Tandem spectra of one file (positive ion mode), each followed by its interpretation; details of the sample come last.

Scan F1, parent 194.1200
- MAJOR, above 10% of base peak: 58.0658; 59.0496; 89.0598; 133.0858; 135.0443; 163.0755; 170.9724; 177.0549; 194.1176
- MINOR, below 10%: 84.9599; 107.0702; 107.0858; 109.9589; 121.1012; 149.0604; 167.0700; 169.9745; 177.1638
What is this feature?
Ion C11H16NO2+, likely [M+H]+ of C11H15NO2; structure open. (p = 0.87). Retention 131 s.
Fragment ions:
  58.0658 = C3H8N+ (loss of C8H8O2)
  59.0496 = C3H7O+ (loss of C8H9NO)
  107.0858 = C8H11+ (loss of C3H5NO2)
  121.1012 = C9H13+ (loss of C2H3NO2)
  135.0443 = C8H7O2+ (loss of C3H9N)
  149.0604 = C9H9O2+ (loss of C2H7N)
  163.0755 = C10H11O2+ (loss of CH5N)
  194.1176 = C11H16NO2+ (precursor)

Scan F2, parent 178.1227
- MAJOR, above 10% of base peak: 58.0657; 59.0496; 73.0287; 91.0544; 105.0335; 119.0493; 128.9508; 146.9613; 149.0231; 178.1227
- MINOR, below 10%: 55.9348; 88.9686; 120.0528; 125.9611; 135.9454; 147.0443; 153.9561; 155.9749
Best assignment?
Tentatively trimethyl(phenacyl)azanium, C[N+](C)(C)CC(=O)c1ccccc1 (C11H16NO, [M]+). (p = 0.62). Retention 132 s.
Fragment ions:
  58.0657 = C3H8N+ (loss of C8H8O)
  59.0496 = C3H7O+ (loss of C8H9N)
  91.0544 = C7H7+ (loss of C4H9NO)
  105.0335 = C7H5O+ (loss of C4H11N)
  119.0493 = C8H7O+ (loss of C3H9N)
  178.1227 = C11H16NO+ (precursor)
Structure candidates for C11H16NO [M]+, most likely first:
  0.62 trimethyl(phenacyl)azanium, C[N+](C)(C)CC(=O)c1ccccc1
  0.38 other

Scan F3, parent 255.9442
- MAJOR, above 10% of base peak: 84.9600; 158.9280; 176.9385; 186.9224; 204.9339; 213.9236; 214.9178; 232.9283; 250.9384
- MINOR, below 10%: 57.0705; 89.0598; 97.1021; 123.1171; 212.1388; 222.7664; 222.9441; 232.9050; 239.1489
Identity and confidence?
Reads as inorganic or metal-containing ion. (p = 0.80). Retention 134 s.

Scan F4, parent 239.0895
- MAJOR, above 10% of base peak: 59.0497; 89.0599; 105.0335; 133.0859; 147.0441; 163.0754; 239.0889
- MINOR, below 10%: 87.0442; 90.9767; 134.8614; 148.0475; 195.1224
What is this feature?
Ion C10H16NaO5+, likely [M+Na]+ of C10H16O5; structure open. This scan alone may not settle the call. (p = 0.71). Retention 134 s.
Fragment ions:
  59.0497 = C3H7O+ (loss of C7H9NaO4)
  87.0442 = C4H7O2+ (loss of C6H9NaO3)
  89.0599 = C4H9O2+ (loss of C6H7NaO3)
  105.0335 = C7H5O+ (loss of C3H11NaO4)
  133.0859 = C6H13O3+ (loss of C4H3NaO2)
  147.0441 = C9H7O2+ (loss of CH9NaO3)
  163.0754 = C10H11O2+ (loss of H5NaO3)
  239.0889 = C10H16NaO5+ (precursor)

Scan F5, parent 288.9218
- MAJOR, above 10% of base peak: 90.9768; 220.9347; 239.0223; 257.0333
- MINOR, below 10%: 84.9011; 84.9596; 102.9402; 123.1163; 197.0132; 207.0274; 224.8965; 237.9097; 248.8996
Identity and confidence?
Reads as inorganic or metal-containing ion. (p = 0.65). Retention 134 s.

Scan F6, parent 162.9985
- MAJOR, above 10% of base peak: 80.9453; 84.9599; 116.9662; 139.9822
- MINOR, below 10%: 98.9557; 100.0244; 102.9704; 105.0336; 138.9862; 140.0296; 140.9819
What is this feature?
Reads as inorganic or metal-containing ion. (p = 0.80). Retention 137 s.

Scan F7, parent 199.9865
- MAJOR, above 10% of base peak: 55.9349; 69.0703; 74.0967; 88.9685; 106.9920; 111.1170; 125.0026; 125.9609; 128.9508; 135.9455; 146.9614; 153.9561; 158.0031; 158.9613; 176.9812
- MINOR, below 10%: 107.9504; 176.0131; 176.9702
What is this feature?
Reads as inorganic or metal-containing ion. (p = 0.80). Retention 143 s.

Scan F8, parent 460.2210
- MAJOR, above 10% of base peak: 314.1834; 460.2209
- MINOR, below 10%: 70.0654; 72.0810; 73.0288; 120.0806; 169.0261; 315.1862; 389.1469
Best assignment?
Ion C25H31N3NaO4+, likely [M+Na]+ of C25H31N3O4; structure open. (p = 0.72). Retention 147 s.
Fragment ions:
  70.0654 = C4H8N+
  72.0810 = C4H10N+
  73.0288 = C3H5O2+
  120.0806 = C8H10N+
  169.0261 = C9H6NaO2+
  314.1834 = C16H25N3NaO2+ (loss of C9H6O2)
  389.1469 = C21H22N2NaO4+ (loss of C4H9N)
  460.2209 = C25H31N3NaO4+ (precursor)

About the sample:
Instrument: Q Exactive
Run type: medium control
Treatment: prebiotic diet (GOS and PDX)
Material: food
Project: ONR RatStudy
